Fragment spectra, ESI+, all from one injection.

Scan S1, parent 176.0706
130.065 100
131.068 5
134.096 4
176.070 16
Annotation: [M+H]+ of C10H9NO2, probably Indole-3-acetic acid, O=C(O)Cc1c[nH]c2ccccc12. Eluted at 191 s.
Possible structures for C10H9NO2 [M+H]+ (probability): Indole-3-acetic acid, O=C(O)Cc1c[nH]c2ccccc12, p=0.76 | not listed, p=0.24
Annotated peaks: m/z 130.065 C9H8N+ indolylmethyl (quinolinium) | m/z 176.070 precursor

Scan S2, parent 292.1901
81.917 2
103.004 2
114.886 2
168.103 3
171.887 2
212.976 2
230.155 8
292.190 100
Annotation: Ion formula probably C17H26NO3+. Eluted at 194 s.

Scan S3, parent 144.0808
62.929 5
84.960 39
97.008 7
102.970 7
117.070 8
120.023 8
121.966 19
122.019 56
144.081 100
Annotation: The ion is C10H10N+. May be an in-source fragment. Some main peaks are unassigned, so the spectrum may be mixed. Eluted at 195 s.

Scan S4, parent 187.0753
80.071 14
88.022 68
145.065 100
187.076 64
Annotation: Ion C12H11O2+, likely [M+H]+ of C12H10O2; structure open. Eluted at 197 s.
Possible structures for C12H10O2 [M+H]+ (probability): naphthalen-1-yl acetate, CC(=O)Oc1cccc2ccccc12, p=0.12 | 2-Naphthyl acetate, CC(=O)Oc1ccc2ccccc2c1, p=0.09 | 8-tricyclo[5.2.1.02,6]deca-1(9),2(6),3,7-tetraenyl acetate, CC(=O)OC1=C2CC(=C1)C1=C2CC=C1, p=0.05 | not listed, p=0.74
Annotated peaks: m/z 145.065 C10H9O+ (loss of C2H2O) | m/z 187.076 precursor

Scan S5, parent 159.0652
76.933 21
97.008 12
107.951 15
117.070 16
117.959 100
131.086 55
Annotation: Ion formula probably C7H11O4+. This scan alone may not settle the call. Eluted at 202 s.

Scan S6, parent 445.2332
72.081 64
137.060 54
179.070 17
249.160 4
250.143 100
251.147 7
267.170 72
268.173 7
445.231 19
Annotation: Tentatively JBIR-94, COc1cc(CCC(=O)NCCCCNC(=O)CCc2ccc(O)c(OC)c2)ccc1O (C24H32N2O6, [M+H]+). Eluted at 202 s.
Possible structures for C24H32N2O6 [M+H]+ (probability): JBIR-94, COc1cc(CCC(=O)NCCCCNC(=O)CCc2ccc(O)c(OC)c2)ccc1O, p=0.70 | not listed, p=0.30
Annotated peaks: m/z 72.081 C4H10N+ | m/z 137.060 C8H9O2+ | m/z 179.070 C10H11O3+ | m/z 250.143 C14H20NO3+ | m/z 267.170 C14H23N2O3+ | m/z 445.231 precursor

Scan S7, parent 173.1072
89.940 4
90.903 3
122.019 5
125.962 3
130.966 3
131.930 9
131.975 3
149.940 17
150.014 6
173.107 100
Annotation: Likely inorganic or metal-containing ion. This scan alone may not settle the call. Eluted at 206 s.

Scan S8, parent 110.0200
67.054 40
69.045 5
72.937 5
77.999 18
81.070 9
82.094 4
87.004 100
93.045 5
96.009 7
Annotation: Probably not a sample metabolite as such: magnesium adduct ion, MgC2H4N3O+. This scan alone may not settle the call. Eluted at 208 s.

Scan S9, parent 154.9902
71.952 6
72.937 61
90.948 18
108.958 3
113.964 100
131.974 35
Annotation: Likely inorganic or metal-containing ion. Eluted at 209 s.

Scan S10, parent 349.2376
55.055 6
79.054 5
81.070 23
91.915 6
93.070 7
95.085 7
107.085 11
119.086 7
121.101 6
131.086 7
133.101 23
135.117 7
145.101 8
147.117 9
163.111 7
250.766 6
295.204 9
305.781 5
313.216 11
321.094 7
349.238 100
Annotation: Tentatively Alfadolone, CC12CC(=O)C3C(CCC4CC(O)CCC43C)C1CCC2C(=O)CO (C21H32O4, [M+H]+). Likely class: Steroids and steroid derivatives. Eluted at 212 s.
Possible structures for C21H32O4 [M+H]+ (probability): Alfadolone, CC12CC(=O)C3C(CCC4CC(O)CCC43C)C1CCC2C(=O)CO, p=0.62 | CC(=O)C1(O)CCC2C3CCC4CC(O)CCC4(C)C3C(=O)CC21C, p=0.05 | CC12CCC(O)CC1CCC1C2CCC2(C)C1CC1OC12C(=O)CO, p=0.04 | not listed, p=0.29
Annotated peaks: m/z 55.055 C4H7+ | m/z 79.054 C6H7+ | m/z 81.070 C6H9+ | m/z 93.070 C7H9+ | m/z 95.085 C7H11+ | m/z 107.085 C8H11+ | m/z 119.086 C9H11+ | m/z 121.101 C9H13+ | m/z 131.086 C10H11+ | m/z 133.101 C10H13+ | m/z 135.117 C10H15+ | m/z 145.101 C11H13+ | m/z 147.117 C11H15+ | m/z 163.111 C11H15O+ | m/z 313.216 C21H29O2+ (loss of 2 H2O) | m/z 349.238 precursor

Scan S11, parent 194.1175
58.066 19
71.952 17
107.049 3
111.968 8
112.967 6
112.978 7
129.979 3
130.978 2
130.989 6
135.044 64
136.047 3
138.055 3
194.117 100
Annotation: Ion C11H16NO2+, likely [M]+ of C11H16NO2; structure open. Eluted at 213 s.
Possible structures for C11H16NO2 [M]+ (probability): (4-carboxyphenyl)methyl-trimethylazanium, C[N+](C)(C)Cc1ccc(C(=O)O)cc1, p=0.48 | (3-carboxyphenyl)methyl-trimethylazanium, C[N+](C)(C)Cc1cccc(C(=O)O)c1, p=0.03 | not listed, p=0.49
Annotated peaks: m/z 58.066 C3H8N+ | m/z 135.044 C8H7O2+ (loss of C3H9N) | m/z 138.055 C7H8NO2+ (loss of C4H8) | m/z 194.117 precursor

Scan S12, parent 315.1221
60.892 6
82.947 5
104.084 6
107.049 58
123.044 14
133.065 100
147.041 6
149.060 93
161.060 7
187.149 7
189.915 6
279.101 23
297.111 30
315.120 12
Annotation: [M+H]+ of C18H18O5; a weak lead is 6-Hydroxyenterolactone, O=C1OCC(Cc2cccc(O)c2)C1Cc1cc(O)ccc1O or something close to it. Eluted at 214 s.
Possible structures for C18H18O5 [M+H]+ (probability): 5-Hydroxyenterolactone, O=C1OCC(Cc2cccc(O)c2)C1Cc1cc(O)cc(O)c1, p=0.26 | 4'-Hydroxyenterolactone, O=C1OCC(Cc2ccc(O)c(O)c2)C1Cc1cccc(O)c1, p=0.10 | 4-Hydroxyenterolactone, O=C1OCC(Cc2cccc(O)c2)C1Cc1ccc(O)c(O)c1, p=0.08 | 6'-Hydroxyenterolactone, O=C1OCC(Cc2cc(O)ccc2O)C1Cc1cccc(O)c1, p=0.04 | 6-Hydroxyenterolactone, O=C1OCC(Cc2cccc(O)c2)C1Cc1cc(O)ccc1O, p=0.04 | not listed, p=0.48
Annotated peaks: m/z 107.049 C7H7O+ | m/z 123.044 C7H7O2+ | m/z 133.065 C9H9O+ | m/z 149.060 C9H9O2+ | m/z 161.060 C10H9O2+ | m/z 279.101 C18H15O3+ (loss of 2 H2O) | m/z 297.111 C18H17O4+ (loss of H2O) | m/z 315.120 precursor

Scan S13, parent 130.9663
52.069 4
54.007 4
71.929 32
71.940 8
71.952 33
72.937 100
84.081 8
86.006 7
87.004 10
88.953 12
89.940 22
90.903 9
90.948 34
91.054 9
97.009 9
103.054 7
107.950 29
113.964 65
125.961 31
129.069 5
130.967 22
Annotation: Likely inorganic or metal-containing ion. Eluted at 214 s.

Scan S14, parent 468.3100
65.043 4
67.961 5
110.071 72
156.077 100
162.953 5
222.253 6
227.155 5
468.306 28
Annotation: Small ions: 156.077 C6H10N3O2+, 110.071 C5H8N3+. Often a marker: 110.071 (histidine immonium); isomers are possible. No confident formula. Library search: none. Eluted at 215 s.

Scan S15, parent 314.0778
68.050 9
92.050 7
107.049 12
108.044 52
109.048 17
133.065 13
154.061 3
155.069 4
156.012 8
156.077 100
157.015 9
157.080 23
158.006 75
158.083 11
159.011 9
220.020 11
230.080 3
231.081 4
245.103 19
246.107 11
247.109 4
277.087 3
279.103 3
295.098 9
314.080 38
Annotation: Small ions: 156.077 C6H10N3O2+, 108.044 C6H6NO+, 107.049 C7H7O+, 92.050 C6H6N+, 68.050 C4H6N+. No confident formula. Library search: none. Eluted at 217 s.

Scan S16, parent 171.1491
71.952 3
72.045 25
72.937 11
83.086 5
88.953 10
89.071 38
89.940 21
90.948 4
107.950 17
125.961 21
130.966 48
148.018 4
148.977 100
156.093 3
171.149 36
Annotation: Ion formula probably C9H19N2O+. Some main peaks are unassigned, so the spectrum may be mixed. Eluted at 219 s.

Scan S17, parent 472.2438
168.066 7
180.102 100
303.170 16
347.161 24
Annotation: Small ions: 168.066 C8H10NO3+. Ranked ion formulas (unconfirmed): C25H34N3O6+ 0.45. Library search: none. Eluted at 228 s.

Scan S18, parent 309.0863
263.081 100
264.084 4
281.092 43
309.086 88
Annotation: [M+H]+ of C17H12N2O4, probably Flazin, O=C(O)c1cc2c([nH]c3ccccc32)c(-c2ccc(CO)o2)n1. Eluted at 229 s.
Possible structures for C17H12N2O4 [M+H]+ (probability): Flazin, O=C(O)c1cc2c([nH]c3ccccc32)c(-c2ccc(CO)o2)n1, p=0.75 | not listed, p=0.25
Annotated peaks: m/z 263.081 C16H11N2O2+ (loss of CH2O2) | m/z 281.092 C16H13N2O3+ (loss of CO) | m/z 309.086 precursor

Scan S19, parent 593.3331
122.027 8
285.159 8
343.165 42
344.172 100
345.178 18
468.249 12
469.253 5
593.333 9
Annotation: Ion C33H45N4O6+, likely [M+H]+ of C33H44N4O6; structure open. Eluted at 230 s.
Possible structures for C33H44N4O6 [M+H]+ (probability): CCC1=C(C)C(Cc2[nH]c(C=C3N=C(CC4NC(=O)C(C)C4CC)C(C)=C3CCC(=O)O)c(CCC(=O)O)c2C)NC1=O (in silico), p=0.16 | not listed, p=0.84
Annotated peaks: m/z 285.159 C17H21N2O2+ | m/z 343.165 C19H23N2O4+ | m/z 344.172 C19H24N2O4+• | m/z 468.249 C26H34N3O5+ | m/z 593.333 precursor

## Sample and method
Organism: Rattus
MS platform: Q Exactive
Preparation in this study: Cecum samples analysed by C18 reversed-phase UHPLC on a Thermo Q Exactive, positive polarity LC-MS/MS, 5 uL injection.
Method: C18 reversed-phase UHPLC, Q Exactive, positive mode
Material: cecum
Study: SEED - Rat Cecum
Accession: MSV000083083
